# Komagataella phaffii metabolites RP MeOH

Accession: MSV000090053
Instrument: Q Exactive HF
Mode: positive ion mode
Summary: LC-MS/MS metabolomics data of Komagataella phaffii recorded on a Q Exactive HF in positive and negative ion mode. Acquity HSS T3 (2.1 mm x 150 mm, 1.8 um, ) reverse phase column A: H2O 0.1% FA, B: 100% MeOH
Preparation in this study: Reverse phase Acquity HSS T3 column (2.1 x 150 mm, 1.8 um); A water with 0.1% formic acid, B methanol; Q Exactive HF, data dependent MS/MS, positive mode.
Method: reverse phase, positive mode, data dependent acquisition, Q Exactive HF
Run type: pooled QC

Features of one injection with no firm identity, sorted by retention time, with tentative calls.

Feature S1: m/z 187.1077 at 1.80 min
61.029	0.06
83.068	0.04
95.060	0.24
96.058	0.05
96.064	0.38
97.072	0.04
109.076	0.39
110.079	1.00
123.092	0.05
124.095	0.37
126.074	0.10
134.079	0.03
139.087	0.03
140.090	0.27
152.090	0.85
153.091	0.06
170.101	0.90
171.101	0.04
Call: Composition C8H15N2O3+; not identified further. A better scan would help confirm this. Some main peaks are unassigned, so the spectrum may be mixed.

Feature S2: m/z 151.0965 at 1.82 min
89.060	1.00 (C4H9O2+ (loss of C2H6O2))
90.948	0.08
93.070	0.03
95.085	0.05
104.963	0.13
105.070	0.03
107.070	0.04
107.086	0.05
109.101	0.03
122.974	0.09
123.080	0.04
123.092	0.07
Call: [M+H]+ of C6H14O4; best candidate, uncertain: Triethylene glycol, OCCOCCOCCO.
Ranked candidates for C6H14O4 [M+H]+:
0.50 Triethylene glycol, OCCOCCOCCO
0.50 not listed

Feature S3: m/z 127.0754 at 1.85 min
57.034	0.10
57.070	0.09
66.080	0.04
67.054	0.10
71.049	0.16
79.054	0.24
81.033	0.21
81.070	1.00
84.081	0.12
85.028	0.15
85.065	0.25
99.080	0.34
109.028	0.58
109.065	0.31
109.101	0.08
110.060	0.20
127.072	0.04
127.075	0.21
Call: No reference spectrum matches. Formula: undetermined. Losses from the precursor: H2O to 109.065, CO to 99.080, C2H2O to 85.065, CH2O2 to 81.070. Low-mass fragments fit 109.065 C7H9O+, 99.080 C6H11O+, 85.065 C5H9O+, 85.028 C4H5O2+, 81.070 C6H9+, 81.033 C5H5O+, 79.054 C6H7+, 71.049 C4H7O+, 67.054 C5H7+, 57.070 C4H9+, 57.034 C3H5O+.

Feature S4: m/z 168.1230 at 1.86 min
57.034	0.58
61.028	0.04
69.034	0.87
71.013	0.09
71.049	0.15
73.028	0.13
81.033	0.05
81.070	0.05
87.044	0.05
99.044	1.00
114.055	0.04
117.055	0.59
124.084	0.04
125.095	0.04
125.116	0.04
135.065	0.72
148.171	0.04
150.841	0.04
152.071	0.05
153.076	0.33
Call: Composition C6H18NO4+; not identified further. This ion alone may not settle the call. Some main peaks are unassigned, so the spectrum may be mixed.

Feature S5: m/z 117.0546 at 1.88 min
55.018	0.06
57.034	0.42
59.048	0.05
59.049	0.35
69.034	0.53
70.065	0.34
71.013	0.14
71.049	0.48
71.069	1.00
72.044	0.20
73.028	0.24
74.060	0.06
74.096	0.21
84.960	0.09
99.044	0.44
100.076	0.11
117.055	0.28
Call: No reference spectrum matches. Formula: undetermined. Losses from the precursor: H2O to 99.044, CH2O2 to 71.049, C2H6O to 71.013, C2H4O2 to 57.034. Low-mass fragments fit 99.044 C5H7O2+, 73.028 C3H5O2+, 72.044 C3H6NO+, 71.049 C4H7O+, 71.013 C3H3O2+, 69.034 C4H5O+, 59.049 C3H7O+, 57.034 C3H5O+, 55.018 C3H3O+.

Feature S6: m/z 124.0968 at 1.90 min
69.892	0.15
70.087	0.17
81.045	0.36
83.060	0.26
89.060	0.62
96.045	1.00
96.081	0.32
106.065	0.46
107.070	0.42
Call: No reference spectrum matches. Formula: undetermined. Losses from the precursor: NH3 to 107.070, H2O + NH3 to 89.060. Low-mass fragments fit 107.070 C4H11O3+.

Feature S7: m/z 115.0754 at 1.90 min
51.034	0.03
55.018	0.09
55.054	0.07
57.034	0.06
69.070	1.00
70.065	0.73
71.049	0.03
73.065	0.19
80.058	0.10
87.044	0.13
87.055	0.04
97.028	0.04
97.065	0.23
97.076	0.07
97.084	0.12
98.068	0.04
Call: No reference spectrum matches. Formula: undetermined. Losses from the precursor: H2O to 97.065, C2H4 to 87.044, C2H2O to 73.065, CH2O2 to 69.070. Low-mass fragments fit 97.065 C6H9O+, 87.044 C4H7O2+, 73.065 C4H9O+, 70.065 C4H8N+, 69.070 C5H9+, 57.034 C3H5O+, 55.054 C4H7+, 55.018 C3H3O+. Commonly read as 70.065 (proline immonium), though other structures fit.

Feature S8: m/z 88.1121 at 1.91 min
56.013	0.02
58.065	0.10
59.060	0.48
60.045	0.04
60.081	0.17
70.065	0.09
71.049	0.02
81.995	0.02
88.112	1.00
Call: Likely formula C5H13N ([M+H]+, ion C5H14N+).

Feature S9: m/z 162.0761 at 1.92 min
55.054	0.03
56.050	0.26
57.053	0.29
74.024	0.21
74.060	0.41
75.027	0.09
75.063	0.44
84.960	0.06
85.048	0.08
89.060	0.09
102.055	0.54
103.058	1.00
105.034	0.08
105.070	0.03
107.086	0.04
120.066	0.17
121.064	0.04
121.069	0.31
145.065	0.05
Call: Likely formula C6H11NO4 ([M+H]+, ion C6H12NO4+). Some main peaks are unassigned, so the spectrum may be mixed.

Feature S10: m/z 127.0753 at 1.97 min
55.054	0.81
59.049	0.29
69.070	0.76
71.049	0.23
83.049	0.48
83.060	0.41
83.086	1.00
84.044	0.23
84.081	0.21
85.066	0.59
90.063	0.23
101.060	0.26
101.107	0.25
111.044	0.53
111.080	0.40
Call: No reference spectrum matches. Formula: undetermined. Losses from the precursor: CO2 to 83.086. Low-mass fragments fit 111.080 C7H11O+, 111.044 C6H7O2+, 101.060 C5H9O2+, 84.044 C4H6NO+, 83.086 C6H11+, 83.060 C4H7N2+, 83.049 C5H7O+, 71.049 C4H7O+, 69.070 C5H9+, 59.049 C3H7O+, 55.054 C4H7+. Commonly read as 84.044 (glutamate or glutamine fragment), though other structures fit.

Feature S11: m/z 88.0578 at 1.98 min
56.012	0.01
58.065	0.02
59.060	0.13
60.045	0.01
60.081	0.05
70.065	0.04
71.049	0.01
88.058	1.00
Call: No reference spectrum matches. Formula: undetermined.

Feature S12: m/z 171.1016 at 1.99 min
55.054	0.12 (C4H7+)
57.034	0.06 (C3H5O+)
57.070	0.10 (C4H9+)
67.054	0.05 (C5H7+)
69.070	0.14 (C5H9+)
71.049	0.07 (C4H7O+)
72.044	0.68
73.029	0.08 (C3H5O2+ (loss of C6H10O))
79.054	0.07 (C6H7+ (loss of C3H8O3))
81.070	0.07 (C6H9+ (loss of C3H6O3))
83.049	0.09 (C5H7O+ (loss of C4H8O2))
83.086	0.26 (C6H11+ (loss of C3H4O3))
89.071	1.00
93.070	0.14 (C7H9+ (loss of C2H6O3))
95.049	0.05 (C6H7O+ (loss of C3H8O2))
95.086	0.09 (C7H11+ (loss of C2H4O3))
97.065	0.06 (C6H9O+ (loss of C3H6O2))
99.044	0.06 (C5H7O2+ (loss of C4H8O))
101.060	0.05 (C5H9O2+ (loss of C4H6O))
107.086	0.26 (C8H11+ (loss of CH2O2 + H2O))
109.101	0.08 (C8H13+ (loss of CH2O3))
111.044	0.11 (C6H7O2+ (loss of C3H8O))
111.080	0.13 (C7H11O+ (loss of C2H4O2))
125.096	0.28 (C8H13O+ (loss of CH2O2))
135.081	0.10 (C9H11O+ (loss of 2 H2O))
135.117	0.07
153.091	0.30 (C9H13O2+ (loss of H2O))
171.101	0.11 (C9H15O3+ precursor)
Call: Likely formula C9H14O3 ([M+H]+, ion C9H15O3+).

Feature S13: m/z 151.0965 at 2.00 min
56.942	0.03
72.937	0.04
89.060	1.00 (C4H9O2+ (loss of C2H6O2))
90.948	0.11
95.086	0.03
104.963	0.16
105.070	0.03
107.070	0.05 (C4H11O3+ (loss of C2H4O))
107.086	0.05
108.958	0.04
122.974	0.14
151.096	0.04 (C6H15O4+ precursor)
Call: [M+H]+ of C6H14O4; best candidate, uncertain: Triethylene glycol, OCCOCCOCCO. Class: Organooxygen compounds.
Ranked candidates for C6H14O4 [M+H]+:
0.50 Triethylene glycol, OCCOCCOCCO
0.50 not listed

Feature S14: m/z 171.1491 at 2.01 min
55.054	0.08 (C4H7+)
57.070	0.06 (C4H9+)
67.054	0.03 (C5H7+)
69.070	0.07 (C5H9+)
71.049	0.04 (C4H7O+)
72.044	0.38 (C3H6NO+ (loss of C6H13N))
73.028	0.03
79.054	0.04 (C6H7+ (loss of C3H12N2O))
81.070	0.04 (C6H9+ (loss of C3H10N2O))
83.049	0.04 (C5H7O+ (loss of C4H12N2))
83.086	0.14 (C6H11+ (loss of C3H8N2O))
89.071	0.57 (C3H9N2O+ (loss of C6H10))
93.070	0.10 (C7H9+ (loss of C2H10N2O))
95.049	0.03
95.086	0.03 (C7H11+ (loss of C2H8N2O))
97.065	0.05 (C6H9O+ (loss of C3H10N2))
99.044	0.04
101.060	0.03
107.085	0.13 (C8H11+ (loss of CH8N2O))
109.065	0.03
109.101	0.04 (C8H13+ (loss of CH6N2O))
111.044	0.05
111.080	0.09 (C7H11O+ (loss of C2H8N2))
125.096	0.17 (C8H13O+ (loss of CH6N2))
135.081	0.06
135.117	0.04
153.091	0.18
171.149	1.00 (C9H19N2O+ precursor)
Call: Tentatively 3-Cyclohexyl-1,1-dimethylurea, CN(C)C(=O)NC1CCCCC1 or a related isomer (C9H18N2O, [M+H]+). A better scan would help confirm this.
Ranked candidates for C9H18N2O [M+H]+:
0.28 3-Cyclohexyl-1,1-dimethylurea, CN(C)C(=O)NC1CCCCC1
0.72 not listed

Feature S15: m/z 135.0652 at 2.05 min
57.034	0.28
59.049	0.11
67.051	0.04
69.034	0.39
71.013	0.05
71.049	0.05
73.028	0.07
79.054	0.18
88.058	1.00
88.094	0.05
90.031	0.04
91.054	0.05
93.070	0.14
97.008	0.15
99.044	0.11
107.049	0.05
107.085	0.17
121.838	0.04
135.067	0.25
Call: Likely formula C5H10O4 ([M+H]+, ion C5H11O4+).
